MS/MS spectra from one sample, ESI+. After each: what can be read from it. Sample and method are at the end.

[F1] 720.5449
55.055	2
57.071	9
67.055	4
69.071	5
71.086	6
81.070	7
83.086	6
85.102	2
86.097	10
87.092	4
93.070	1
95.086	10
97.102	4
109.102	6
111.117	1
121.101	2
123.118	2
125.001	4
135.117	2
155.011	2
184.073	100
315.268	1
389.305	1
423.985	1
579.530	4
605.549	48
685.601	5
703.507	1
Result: Tentative composition C39H77NO8P+. Likely class: Glycerophospholipids. What was isolated is the M+2 isotope of that ion. Estimated probability 0.88. Retention time: 1214 s.

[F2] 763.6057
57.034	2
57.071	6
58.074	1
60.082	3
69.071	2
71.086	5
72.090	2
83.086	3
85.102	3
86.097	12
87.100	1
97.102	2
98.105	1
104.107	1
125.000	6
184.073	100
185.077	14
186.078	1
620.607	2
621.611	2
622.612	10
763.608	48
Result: Tentatively the lipid PC 34:0 (C42H84NO8P, [M+H]+). What was isolated is the M+1 isotope of that ion. Estimated probability 0.68. Retention time: 1215 s.

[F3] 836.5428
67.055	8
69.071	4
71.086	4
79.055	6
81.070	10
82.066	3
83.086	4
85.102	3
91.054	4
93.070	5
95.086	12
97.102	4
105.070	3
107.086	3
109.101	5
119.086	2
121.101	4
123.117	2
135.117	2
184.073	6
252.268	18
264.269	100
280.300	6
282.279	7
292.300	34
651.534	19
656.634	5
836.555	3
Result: Fragment formulas: 264.269 C18H34N+, 95.086 C7H11+, 81.070 C6H9+, 67.055 C5H7+. Likely the lipid PS 40:6 (C46H78NO10P, [M+H]+). Estimated probability 0.76. Retention time: 1215 s.

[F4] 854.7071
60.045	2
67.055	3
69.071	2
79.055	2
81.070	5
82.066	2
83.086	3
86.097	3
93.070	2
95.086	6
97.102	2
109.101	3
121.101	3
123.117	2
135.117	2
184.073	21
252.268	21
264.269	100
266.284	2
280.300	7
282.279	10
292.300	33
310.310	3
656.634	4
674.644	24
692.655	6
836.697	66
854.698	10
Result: Assigned ions: 264.269 C18H34N+, 95.086 C7H11+, 81.070 C6H9+. Likely the lipid HexCer 44:2;O3 (C50H95NO9, [M+H]+). Retention time: 1216 s.

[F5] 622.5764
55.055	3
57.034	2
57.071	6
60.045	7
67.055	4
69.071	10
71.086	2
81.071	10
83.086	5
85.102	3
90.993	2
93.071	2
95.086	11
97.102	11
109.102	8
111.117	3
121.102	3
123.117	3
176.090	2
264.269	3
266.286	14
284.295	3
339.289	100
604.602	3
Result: Fragments: 266.286 C18H36N+, 95.086 C7H11+. The ion is C39H76NO4+. Retention time: 1216 s.

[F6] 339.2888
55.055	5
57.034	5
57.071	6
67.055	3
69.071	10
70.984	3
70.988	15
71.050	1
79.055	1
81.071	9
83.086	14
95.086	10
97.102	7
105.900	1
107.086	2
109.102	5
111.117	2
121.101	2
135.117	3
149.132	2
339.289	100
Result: Assigned ions: 83.086 C6H11+, 69.071 C5H9+. The ion is C21H39O3+. Likely class: Glycerolipids. Possibly formed in the source. Estimated probability 1.00. Retention time: 1217 s.

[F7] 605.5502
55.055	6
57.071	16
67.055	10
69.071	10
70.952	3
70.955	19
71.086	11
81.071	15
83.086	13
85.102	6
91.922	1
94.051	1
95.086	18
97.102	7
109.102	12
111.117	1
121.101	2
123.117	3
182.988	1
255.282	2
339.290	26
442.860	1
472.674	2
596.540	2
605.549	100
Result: Low-mass fragments fit 95.086 C7H11+, 81.071 C6H9+, 57.071 C4H9+. Retention time: 1218 s.

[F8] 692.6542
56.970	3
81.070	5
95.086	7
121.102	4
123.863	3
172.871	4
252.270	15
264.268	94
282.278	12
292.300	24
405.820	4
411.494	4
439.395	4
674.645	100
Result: Losses from the precursor: H2O to 674.645. Likely formula C44H85NO4 ([M+H]+, ion C44H86NO4+). Likely class: Sphingolipids. Estimated probability 0.81. Retention time: 1219 s.

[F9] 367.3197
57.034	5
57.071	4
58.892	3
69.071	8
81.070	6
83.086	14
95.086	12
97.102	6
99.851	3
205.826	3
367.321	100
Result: Tentative composition C23H43O3+. Estimated probability 0.60. Retention time: 1220 s.

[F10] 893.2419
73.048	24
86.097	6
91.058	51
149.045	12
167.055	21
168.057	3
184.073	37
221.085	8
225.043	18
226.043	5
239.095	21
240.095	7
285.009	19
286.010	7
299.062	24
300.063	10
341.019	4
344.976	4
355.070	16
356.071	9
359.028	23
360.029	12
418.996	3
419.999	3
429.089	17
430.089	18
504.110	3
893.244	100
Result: Reads as siloxane background ion. Estimated probability 0.95. Retention time: 1221 s.

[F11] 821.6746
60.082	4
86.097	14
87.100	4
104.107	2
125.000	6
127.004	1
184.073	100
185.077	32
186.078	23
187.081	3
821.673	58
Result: Tentative composition C45H94N2O8P+. Estimated probability 0.79. Retention time: 1223 s.

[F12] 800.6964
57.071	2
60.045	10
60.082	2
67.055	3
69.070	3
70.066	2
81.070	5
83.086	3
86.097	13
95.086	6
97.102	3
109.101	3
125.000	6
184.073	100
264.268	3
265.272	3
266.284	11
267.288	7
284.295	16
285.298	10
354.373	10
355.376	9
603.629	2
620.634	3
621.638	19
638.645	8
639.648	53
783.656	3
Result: Low-mass fragments fit 95.086 C7H11+, 86.097 C5H12N+, 60.045 C2H6NO+. Retention time: 1225 s.

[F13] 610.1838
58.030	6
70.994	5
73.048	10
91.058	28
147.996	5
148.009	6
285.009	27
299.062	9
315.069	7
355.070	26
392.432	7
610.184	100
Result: Reads as siloxane background ion. Estimated probability 0.95. Retention time: 1227 s.

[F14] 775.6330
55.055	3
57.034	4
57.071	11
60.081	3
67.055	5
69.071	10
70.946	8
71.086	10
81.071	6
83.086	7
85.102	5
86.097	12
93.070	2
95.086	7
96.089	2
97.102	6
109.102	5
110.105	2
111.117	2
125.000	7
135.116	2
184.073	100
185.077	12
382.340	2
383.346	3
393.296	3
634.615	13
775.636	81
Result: Losses from the precursor: C2H8NO4P to 634.615. Main product ions: 634.615 C41H80NO3+, 125.000 C2H6O4P+, 86.097 C5H12N+, 71.086 C5H11+, 69.071 C5H9+, 57.071 C4H9+. Tentative composition C43H88N2O7P+. Estimated probability 0.58. Retention time: 1228 s.

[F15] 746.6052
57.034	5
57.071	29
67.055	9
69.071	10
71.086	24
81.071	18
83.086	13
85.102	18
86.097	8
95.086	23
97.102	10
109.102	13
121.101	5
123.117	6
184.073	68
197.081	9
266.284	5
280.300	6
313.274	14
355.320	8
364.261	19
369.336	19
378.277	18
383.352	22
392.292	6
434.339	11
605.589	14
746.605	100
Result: Losses from the precursor: C2H8NO4P to 605.589. Fragment formulas: 605.589 C40H77O3+, 95.086 C7H11+, 85.102 C6H13+, 81.071 C6H9+, 71.086 C5H11+, 57.071 C4H9+. Tentative composition C42H85NO7P+. Likely class: Glycerophospholipids. Estimated probability 0.78. Retention time: 1229 s.

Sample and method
Sample origin: Mus musculus
Mass spectrometer: Q Exactive
Genotype: wild type
Method: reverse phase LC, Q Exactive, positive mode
Extract: chloroform lipid extract, 3x diluted
Material: whole brain
Study: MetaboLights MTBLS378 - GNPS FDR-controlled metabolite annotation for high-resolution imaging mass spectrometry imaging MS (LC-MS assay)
Keywords: GNPS Metabolomics MetaboLights
MassIVE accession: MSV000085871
